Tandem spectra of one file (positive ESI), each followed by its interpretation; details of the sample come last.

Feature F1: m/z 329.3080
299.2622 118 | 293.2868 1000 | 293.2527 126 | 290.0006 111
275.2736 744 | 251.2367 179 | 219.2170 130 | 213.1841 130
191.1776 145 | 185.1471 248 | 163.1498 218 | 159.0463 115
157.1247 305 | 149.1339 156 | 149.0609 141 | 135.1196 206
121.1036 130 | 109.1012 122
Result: Mass differences fit 2 H2O to 293.2868. Small ions: 109.1012 C8H13+. Formula: undetermined. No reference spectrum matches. Elutes at 368 s.

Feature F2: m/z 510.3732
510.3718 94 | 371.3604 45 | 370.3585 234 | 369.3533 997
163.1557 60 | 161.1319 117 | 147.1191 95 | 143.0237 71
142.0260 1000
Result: Mass differences fit C2H8NO4P to 369.3533. Likely CC(C)CCCC(C)C1CCC2C3CC=C4CC(OP(=O)(O)OCCN)CCC4(C)C3CCC12C or a close isomer (C29H52NO4P, [M+H]+). Estimated probability 0.74. Elutes at 371 s.
Structure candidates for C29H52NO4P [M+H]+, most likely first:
  CC(C)CCCC(C)C1CCC2C3CC=C4CC(OP(=O)(O)OCCN)CCC4(C)C3CCC12C: 0.34
  something else: 0.66

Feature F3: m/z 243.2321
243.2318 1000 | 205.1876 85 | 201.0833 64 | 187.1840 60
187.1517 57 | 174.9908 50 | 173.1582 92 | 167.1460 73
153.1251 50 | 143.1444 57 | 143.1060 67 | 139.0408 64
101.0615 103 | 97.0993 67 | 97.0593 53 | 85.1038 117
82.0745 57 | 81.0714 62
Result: Ion formula probably C15H31O2+. Elutes at 378 s.

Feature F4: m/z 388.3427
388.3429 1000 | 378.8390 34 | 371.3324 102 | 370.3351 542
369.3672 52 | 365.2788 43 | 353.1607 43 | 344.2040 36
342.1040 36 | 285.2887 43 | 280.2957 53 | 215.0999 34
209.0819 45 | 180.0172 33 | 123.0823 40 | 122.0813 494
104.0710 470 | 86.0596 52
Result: Ion C22H46NO4+, likely [M+H]+ of C22H45NO4; structure open. A better scan would help confirm this. Estimated probability 0.89. Elutes at 383 s.

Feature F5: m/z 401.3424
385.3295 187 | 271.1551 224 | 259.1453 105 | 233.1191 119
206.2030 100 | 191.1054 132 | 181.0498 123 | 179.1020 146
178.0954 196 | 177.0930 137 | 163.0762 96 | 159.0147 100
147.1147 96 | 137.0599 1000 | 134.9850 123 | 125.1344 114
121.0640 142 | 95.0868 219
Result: Ion C27H45O2+, likely [M+H]+ of C27H44O2; structure open. Elutes at 408 s.

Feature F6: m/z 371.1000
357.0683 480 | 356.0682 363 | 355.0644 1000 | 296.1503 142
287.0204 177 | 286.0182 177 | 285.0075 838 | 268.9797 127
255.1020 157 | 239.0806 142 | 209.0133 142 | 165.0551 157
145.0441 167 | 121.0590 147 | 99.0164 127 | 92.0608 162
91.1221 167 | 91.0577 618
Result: Reads as siloxane background ion. A better scan would help confirm this. Estimated probability 0.93. Elutes at 413 s.

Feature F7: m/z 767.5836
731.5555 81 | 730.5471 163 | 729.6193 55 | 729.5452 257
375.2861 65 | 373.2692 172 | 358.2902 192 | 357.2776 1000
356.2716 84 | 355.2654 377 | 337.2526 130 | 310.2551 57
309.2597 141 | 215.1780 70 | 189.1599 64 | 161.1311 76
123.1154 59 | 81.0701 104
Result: [M+H]+ of C48H78O7; a weak lead is CC(CCC(=O)OC1CCC2(C)C(CCC3C2CC(O)C2(C)C(C(C)CCC(=O)O)CCC32)C1)C1CCC2C3C(O)CC4CC(O)CCC4(C)C3CCC12C or something close to it. Class: Steroids and steroid derivatives. Estimated probability 0.51. Elutes at 426 s.
Structure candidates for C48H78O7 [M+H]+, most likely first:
  CC(CCC(=O)OC1CCC2(C)C(C1)CC(O)C1C2CCC2(C)C(C(C)CCC(=O)O)CCC12)C1CCC2C3C(O)CC4CC(O)CCC4(C)C3CCC12C: 0.20
  CC(CCC(=O)OC1CCC2(C)C(CCC3C2CC(O)C2(C)C(C(C)CCC(=O)O)CCC32)C1)C1CCC2C3C(O)CC4CC(O)CCC4(C)C3CCC12C: 0.05
  CC(CCC(=O)OC(=O)CCC(C)C1CCC2C3C(O)CC4CC(O)CCC4(C)C3CCC12C)C1CCC2C3C(O)CC4CC(O)CCC4(C)C3CCC12C: 0.05
  CC(CCC(=O)OC1CCC2(C)C(CCC3C2CC(O)C2(C)C(C(C)CCC(=O)O)CCC32)C1)C1CCC2C3CCC4CC(O)CCC4(C)C3CC(O)C12C: 0.04
  CC(CCC(=O)OC1CCC2(C)C(C1)C(O)CC1C3CCC(C(C)CCC(=O)O)C3(C)CCC12)C1CCC2C3CC(O)C4CC(O)CCC4(C)C3CCC12C: 0.04
  something else: 0.62

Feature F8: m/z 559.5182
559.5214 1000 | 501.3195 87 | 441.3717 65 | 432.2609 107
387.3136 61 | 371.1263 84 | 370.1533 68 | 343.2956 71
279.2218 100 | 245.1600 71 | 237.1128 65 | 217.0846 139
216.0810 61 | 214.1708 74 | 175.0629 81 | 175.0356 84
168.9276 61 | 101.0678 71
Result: Composition C34H68N2NaO2+; not identified further. Another ion of the same compound would help confirm this. Elutes at 453 s.

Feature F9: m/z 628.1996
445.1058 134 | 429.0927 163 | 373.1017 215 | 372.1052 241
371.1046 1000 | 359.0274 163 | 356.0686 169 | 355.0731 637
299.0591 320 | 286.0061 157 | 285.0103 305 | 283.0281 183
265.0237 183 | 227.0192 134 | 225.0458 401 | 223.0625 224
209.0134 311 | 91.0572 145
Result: Reads as siloxane background ion. A better scan would help confirm this. Estimated probability 0.93. Elutes at 454 s.

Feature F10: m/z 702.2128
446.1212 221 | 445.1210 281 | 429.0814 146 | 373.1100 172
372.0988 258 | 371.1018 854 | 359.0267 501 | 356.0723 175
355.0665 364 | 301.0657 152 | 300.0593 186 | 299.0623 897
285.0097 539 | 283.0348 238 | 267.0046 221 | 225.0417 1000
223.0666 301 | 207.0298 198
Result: Reads as siloxane background ion. A better scan would help confirm this. Estimated probability 0.93. Elutes at 488 s.

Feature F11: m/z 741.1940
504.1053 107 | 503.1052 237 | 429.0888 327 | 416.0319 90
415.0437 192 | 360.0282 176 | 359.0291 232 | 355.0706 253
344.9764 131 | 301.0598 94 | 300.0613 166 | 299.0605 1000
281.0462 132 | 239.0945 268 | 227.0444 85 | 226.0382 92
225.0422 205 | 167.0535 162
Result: Reads as siloxane background ion. Estimated probability 0.95. Elutes at 518 s.

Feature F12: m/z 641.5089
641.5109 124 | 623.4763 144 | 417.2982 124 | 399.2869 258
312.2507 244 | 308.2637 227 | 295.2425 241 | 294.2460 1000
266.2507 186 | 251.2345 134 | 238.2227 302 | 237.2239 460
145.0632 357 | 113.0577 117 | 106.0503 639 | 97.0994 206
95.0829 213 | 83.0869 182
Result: Ion formula probably C36H69N2O7+. A better scan would help confirm this. Much of the strong signal is not assigned to this ion. Elutes at 528 s.

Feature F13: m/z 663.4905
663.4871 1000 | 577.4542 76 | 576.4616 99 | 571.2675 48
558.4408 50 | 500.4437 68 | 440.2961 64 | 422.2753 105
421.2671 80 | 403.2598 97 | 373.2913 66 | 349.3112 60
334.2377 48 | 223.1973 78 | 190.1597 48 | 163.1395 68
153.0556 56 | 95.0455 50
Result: [M+Na]+ of C36H68N2O7; a weak lead is CCCCCCCCCCCCCCCCCC(=O)OC(CCCCCC)CCCCCC(=O)NCC(=O)NC(CO)C(=O)O or something close to it. Class: Carboxylic acids and derivatives. Another ion of the same compound would help confirm this. Estimated probability 0.52. Elutes at 528 s.

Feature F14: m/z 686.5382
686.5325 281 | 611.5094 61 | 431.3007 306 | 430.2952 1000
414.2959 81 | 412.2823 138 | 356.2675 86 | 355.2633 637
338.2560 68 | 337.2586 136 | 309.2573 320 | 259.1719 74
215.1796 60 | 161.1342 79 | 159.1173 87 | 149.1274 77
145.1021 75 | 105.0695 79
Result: Ion C42H72NO6+, likely [M+H]+ of C42H71NO6; structure open. Class: Steroids and steroid derivatives. A better scan would help confirm this. Estimated probability 0.83. Elutes at 532 s.
Structure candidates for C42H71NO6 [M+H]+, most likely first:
  CCCCCCCCCCCCCCCC(=O)OC1CCC2(C)C(CCC3C2CC(=O)C2(C)C(C(C)CCC(=O)NCC(=O)O)CCC32)C1 (in silico): 0.17
  something else: 0.83

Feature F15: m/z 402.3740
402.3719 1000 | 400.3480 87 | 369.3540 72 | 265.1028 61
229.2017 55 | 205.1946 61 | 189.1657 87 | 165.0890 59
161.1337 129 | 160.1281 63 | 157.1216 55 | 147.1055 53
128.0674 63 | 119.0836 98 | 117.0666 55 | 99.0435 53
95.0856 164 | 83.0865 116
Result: Ion formula probably C27H48NO+. Elutes at 538 s.

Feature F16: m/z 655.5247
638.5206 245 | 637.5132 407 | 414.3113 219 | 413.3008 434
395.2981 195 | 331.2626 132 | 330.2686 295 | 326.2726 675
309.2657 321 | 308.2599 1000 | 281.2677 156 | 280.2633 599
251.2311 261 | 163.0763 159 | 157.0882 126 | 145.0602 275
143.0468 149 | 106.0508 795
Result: Mass differences fit H2O to 637.5132. Ion C37H71N2O7+, likely [M+H]+ of C37H70N2O7; structure open. Class: Carboxylic acids and derivatives. Estimated probability 0.99. Elutes at 539 s.
Structure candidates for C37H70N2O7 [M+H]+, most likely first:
  CC(C)CCCCCCCCCCCC(=O)OC(CCCCCCCCCCCC(C)C)CC(=O)NCC(=O)NC(CO)C(=O)O: 0.30
  NAGlySer 15:0/17:0, CCCCCCCCCCCCCCC(=O)OC(CCCCCCCC)CCCCCCCC(=O)NCC(=O)NC(CO)C(=O)O: 0.27
  something else: 0.43
